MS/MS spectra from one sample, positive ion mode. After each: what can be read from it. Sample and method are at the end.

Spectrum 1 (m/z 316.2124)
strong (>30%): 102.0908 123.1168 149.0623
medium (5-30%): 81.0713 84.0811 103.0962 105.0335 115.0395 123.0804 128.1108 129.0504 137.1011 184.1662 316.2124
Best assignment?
Likely formula C16H29NO5 ([M+H]+, ion C16H30NO5+). Class: Fatty Acyls. Retention 2.2 min.
Peak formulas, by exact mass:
m/z 316.2124 precursor
m/z 123.1168 C9H15+
m/z 115.0395 C5H7O3+
m/z 105.0335 C7H5O+
m/z 102.0908 C5H12NO+
m/z 84.0811 C5H10N+
m/z 81.0713 C6H9+
Possible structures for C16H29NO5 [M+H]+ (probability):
COC(=O)CCC(=O)OCCN1C(C)(C)CC(O)CC1(C)C: 21%
COC(=O)CCC(=O)OC1CC(C)(C)N(CCO)C(C)(C)C1 (in silico): 6%
none of these: 73%

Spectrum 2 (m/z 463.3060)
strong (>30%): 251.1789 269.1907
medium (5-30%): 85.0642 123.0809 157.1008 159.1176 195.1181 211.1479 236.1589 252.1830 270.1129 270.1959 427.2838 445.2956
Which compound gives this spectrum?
Ion formula probably C27H43O6+. Retention 3.5 min.
Peak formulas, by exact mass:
m/z 445.2956 C27H41O5+ (H2O lost)
m/z 427.2838 C27H39O4+ (2 H2O lost)
m/z 269.1907 C19H25O+
m/z 251.1789 C19H23+
m/z 211.1479 C16H19+
m/z 195.1181 C15H15+
m/z 159.1176 C12H15+
m/z 157.1008 C12H13+
m/z 85.0642 C5H9O+
Possible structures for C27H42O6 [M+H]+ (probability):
CC1COC2(OC3CC4C5CC=C6CC(O)CC(O)C6(C)C5CCC4(C)C3C2C)C(O)C1O: 15%
CC12CCC(O)CC1=CC(O)C1C2CCC2(C)C1CC1OC3(C(C)(C)O)CC(O)C(C)(O3)C12: 5%
none of these: 80%

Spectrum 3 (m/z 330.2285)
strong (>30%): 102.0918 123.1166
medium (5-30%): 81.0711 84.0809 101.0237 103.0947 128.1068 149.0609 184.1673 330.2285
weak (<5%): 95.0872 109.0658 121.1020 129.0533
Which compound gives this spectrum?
Likely formula C17H31NO5 ([M+H]+, ion C17H32NO5+). Retention 2.7 min.
Peak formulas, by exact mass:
m/z 330.2285 precursor
m/z 149.0609 C9H9O2+
m/z 128.1068 C7H14NO+
m/z 123.1166 C9H15+
m/z 102.0918 C5H12NO+
m/z 101.0237 C4H5O3+
m/z 84.0809 C5H10N+
m/z 81.0711 C6H9+
Possible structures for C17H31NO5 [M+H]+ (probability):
CCOC(=O)CCC(=O)OC1CC(C)(C)N(CCO)C(C)(C)C1 (in silico): 19%
none of these: 81%

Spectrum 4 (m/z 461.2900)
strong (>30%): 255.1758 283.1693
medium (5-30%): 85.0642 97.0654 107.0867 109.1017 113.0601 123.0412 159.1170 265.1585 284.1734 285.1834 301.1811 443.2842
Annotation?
Ion formula probably C27H41O6+. Class: Steroids and steroid derivatives. Retention 4.0 min.
Peak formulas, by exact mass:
m/z 301.1811 C19H25O3+
m/z 283.1693 C19H23O2+
m/z 255.1758 C18H23O+
m/z 159.1170 C12H15+
m/z 113.0601 C6H9O2+
m/z 109.1017 C8H13+
m/z 107.0867 C8H11+
m/z 97.0654 C6H9O+
m/z 85.0642 C5H9O+

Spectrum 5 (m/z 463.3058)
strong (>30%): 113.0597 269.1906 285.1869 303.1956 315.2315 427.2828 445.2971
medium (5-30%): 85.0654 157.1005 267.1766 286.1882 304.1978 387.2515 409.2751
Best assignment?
Likely formula C27H42O6 ([M+H]+, ion C27H43O6+). Retention 4.0 min.
Peak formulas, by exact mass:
m/z 445.2971 C27H41O5+ (H2O lost)
m/z 427.2828 C27H39O4+ (2 H2O lost)
m/z 409.2751 C27H37O3+ (3 H2O lost)
m/z 387.2515 C24H35O4+ (C3H8O2 lost)
m/z 315.2315 C21H31O2+
m/z 303.1956 C19H27O3+
m/z 285.1869 C19H25O2+
m/z 269.1906 C19H25O+
m/z 157.1005 C12H13+
m/z 113.0597 C6H9O2+
m/z 85.0654 C5H9O+

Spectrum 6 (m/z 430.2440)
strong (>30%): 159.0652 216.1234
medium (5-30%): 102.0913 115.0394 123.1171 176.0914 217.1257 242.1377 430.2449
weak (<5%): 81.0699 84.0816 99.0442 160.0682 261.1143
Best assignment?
[M+H]+ of C21H35NO8, probably COC(=O)CCC(=O)OCCN1C(C)(C)CC(OC(=O)CCC(=O)OC)CC1(C)C. Class: Carboxylic acids and derivatives. Retention 2.9 min.
Peak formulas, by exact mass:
m/z 430.2449 precursor
m/z 242.1377 C12H20NO4+
m/z 216.1234 C10H18NO4+
m/z 176.0914 C7H14NO4+
m/z 159.0652 C7H11O4+
m/z 123.1171 C9H15+
m/z 115.0394 C5H7O3+
m/z 102.0913 C5H12NO+
m/z 99.0442 C5H7O2+
m/z 81.0699 C6H9+
Possible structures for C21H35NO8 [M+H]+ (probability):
COC(=O)CCC(=O)OCCN1C(C)(C)CC(OC(=O)CCC(=O)OC)CC1(C)C: 78%
none of these: 22%

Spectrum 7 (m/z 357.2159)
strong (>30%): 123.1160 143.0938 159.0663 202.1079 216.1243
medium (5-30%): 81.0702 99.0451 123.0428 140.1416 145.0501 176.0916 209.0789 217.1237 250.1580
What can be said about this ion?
Likely magnesium adduct ion: MgC17H34N2O2Cl+. Retention 3.0 min.

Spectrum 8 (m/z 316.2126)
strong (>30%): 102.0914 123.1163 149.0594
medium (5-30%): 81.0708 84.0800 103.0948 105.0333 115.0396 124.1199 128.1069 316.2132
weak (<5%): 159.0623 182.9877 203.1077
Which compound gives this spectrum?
Likely formula C16H29NO5 ([M+H]+, ion C16H30NO5+). Class: Fatty Acyls. Retention 2.3 min.
Peak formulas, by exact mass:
m/z 316.2132 precursor
m/z 149.0594 C9H9O2+
m/z 128.1069 C7H14NO+
m/z 123.1163 C9H15+
m/z 115.0396 C5H7O3+
m/z 105.0333 C7H5O+
m/z 102.0914 C5H12NO+
m/z 84.0800 C5H10N+
m/z 81.0708 C6H9+
Possible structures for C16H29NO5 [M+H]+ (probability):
COC(=O)CCC(=O)OCCN1C(C)(C)CC(O)CC1(C)C: 21%
COC(=O)CCC(=O)OC1CC(C)(C)N(CCO)C(C)(C)C1 (in silico): 6%
none of these: 73%

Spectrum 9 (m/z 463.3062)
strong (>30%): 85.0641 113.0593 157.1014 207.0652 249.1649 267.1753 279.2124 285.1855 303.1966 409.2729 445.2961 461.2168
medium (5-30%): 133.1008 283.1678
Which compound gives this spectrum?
Ion formula probably C27H43O6+. Class: Steroids and steroid derivatives. Retention 3.9 min.
Peak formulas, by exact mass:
m/z 445.2961 C27H41O5+ (H2O lost)
m/z 409.2729 C27H37O3+ (3 H2O lost)
m/z 303.1966 C19H27O3+
m/z 285.1855 C19H25O2+
m/z 249.1649 C19H21+
m/z 207.0652 C11H11O4+
m/z 157.1014 C12H13+
m/z 133.1008 C10H13+
m/z 113.0593 C6H9O2+
m/z 85.0641 C5H9O+

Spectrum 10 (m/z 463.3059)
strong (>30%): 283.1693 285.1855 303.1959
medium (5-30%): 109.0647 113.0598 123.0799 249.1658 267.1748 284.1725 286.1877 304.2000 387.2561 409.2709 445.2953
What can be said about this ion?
Likely formula C27H42O6 ([M+H]+, ion C27H43O6+). Retention 3.8 min.
Peak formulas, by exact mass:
m/z 445.2953 C27H41O5+ (H2O lost)
m/z 387.2561 C24H35O4+ (C3H8O2 lost)
m/z 303.1959 C19H27O3+
m/z 285.1855 C19H25O2+
m/z 249.1658 C19H21+
m/z 113.0598 C6H9O2+
m/z 109.0647 C7H9O+

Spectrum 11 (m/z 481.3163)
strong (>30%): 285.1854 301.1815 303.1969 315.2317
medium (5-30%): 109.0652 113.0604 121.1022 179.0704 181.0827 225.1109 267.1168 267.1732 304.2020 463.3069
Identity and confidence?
Ion formula probably C27H45O7+. This ion alone may not settle the call. Retention 4.0 min.
Peak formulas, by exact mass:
m/z 463.3069 C27H43O6+ (H2O lost)
m/z 315.2317 C21H31O2+
m/z 303.1969 C19H27O3+
m/z 179.0704 C10H11O3+
m/z 121.1022 C9H13+
m/z 113.0604 C6H9O2+
m/z 109.0652 C7H9O+

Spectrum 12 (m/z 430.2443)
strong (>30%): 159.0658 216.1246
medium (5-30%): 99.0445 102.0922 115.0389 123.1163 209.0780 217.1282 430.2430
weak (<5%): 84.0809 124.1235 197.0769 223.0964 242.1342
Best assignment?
[M+H]+ of C21H35NO8, probably COC(=O)CCC(=O)OCCN1C(C)(C)CC(OC(=O)CCC(=O)OC)CC1(C)C. Class: Carboxylic acids and derivatives. Retention 3.0 min.
Peak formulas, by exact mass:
m/z 430.2430 precursor
m/z 216.1246 C10H18NO4+
m/z 159.0658 C7H11O4+
m/z 123.1163 C9H15+
m/z 115.0389 C5H7O3+
m/z 102.0922 C5H12NO+
m/z 99.0445 C5H7O2+
Possible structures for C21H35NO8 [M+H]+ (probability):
COC(=O)CCC(=O)OCCN1C(C)(C)CC(OC(=O)CCC(=O)OC)CC1(C)C: 78%
none of these: 22%

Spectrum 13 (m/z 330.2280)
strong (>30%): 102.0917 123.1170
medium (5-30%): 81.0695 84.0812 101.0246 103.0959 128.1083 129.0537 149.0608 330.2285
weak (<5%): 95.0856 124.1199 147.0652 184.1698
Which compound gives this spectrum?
Likely formula C17H31NO5 ([M+H]+, ion C17H32NO5+). Retention 2.7 min.
Peak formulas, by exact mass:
m/z 330.2285 precursor
m/z 149.0608 C9H9O2+
m/z 129.0537 C6H9O3+
m/z 128.1083 C7H14NO+
m/z 123.1170 C9H15+
m/z 102.0917 C5H12NO+
m/z 101.0246 C4H5O3+
m/z 84.0812 C5H10N+
m/z 81.0695 C6H9+
Possible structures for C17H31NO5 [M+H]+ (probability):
CCOC(=O)CCC(=O)OC1CC(C)(C)N(CCO)C(C)(C)C1 (in silico): 19%
none of these: 81%

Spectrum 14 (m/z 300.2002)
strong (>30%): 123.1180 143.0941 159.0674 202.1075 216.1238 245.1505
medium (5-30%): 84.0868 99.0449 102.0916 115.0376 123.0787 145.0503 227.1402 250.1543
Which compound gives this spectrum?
Ion formula probably C12H30NO7+. The call may need more than this one scan. Retention 2.6 min.
Peak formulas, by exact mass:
m/z 216.1238 C10H18NO4+ (C2H12O3 lost)
m/z 202.1075 C9H16NO4+ (C3H14O3 lost)
m/z 145.0503 C6H9O4+
m/z 123.1180 C9H15+
m/z 99.0449 C5H7O2+

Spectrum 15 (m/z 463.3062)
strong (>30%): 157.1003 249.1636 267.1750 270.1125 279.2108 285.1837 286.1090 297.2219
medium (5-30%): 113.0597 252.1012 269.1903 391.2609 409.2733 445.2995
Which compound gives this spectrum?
Ion formula probably C27H43O6+. Class: Steroids and steroid derivatives. Retention 3.5 min.
Peak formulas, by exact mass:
m/z 445.2995 C27H41O5+ (H2O lost)
m/z 409.2733 C27H37O3+ (3 H2O lost)
m/z 297.2219 C21H29O+
m/z 285.1837 C19H25O2+
m/z 270.1125 C13H18O6+•
m/z 269.1903 C19H25O+
m/z 252.1012 C13H16O5+•
m/z 249.1636 C19H21+
m/z 157.1003 C12H13+
m/z 113.0597 C6H9O2+
Possible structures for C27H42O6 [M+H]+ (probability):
CC1CCC2(OC1)OC1CC3C4C(O)C=C5CC(O)CCC5(C)C4CC(O)C3(C)C1C2CO: 15%
none of these: 85%

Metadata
Organism or sample type: Scopulariopsis fusca
Instrument: impact HD
Preparation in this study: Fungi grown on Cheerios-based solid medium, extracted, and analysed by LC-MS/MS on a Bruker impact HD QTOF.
Material: fungal culture extract
Medium: Cheerios-based medium
Study: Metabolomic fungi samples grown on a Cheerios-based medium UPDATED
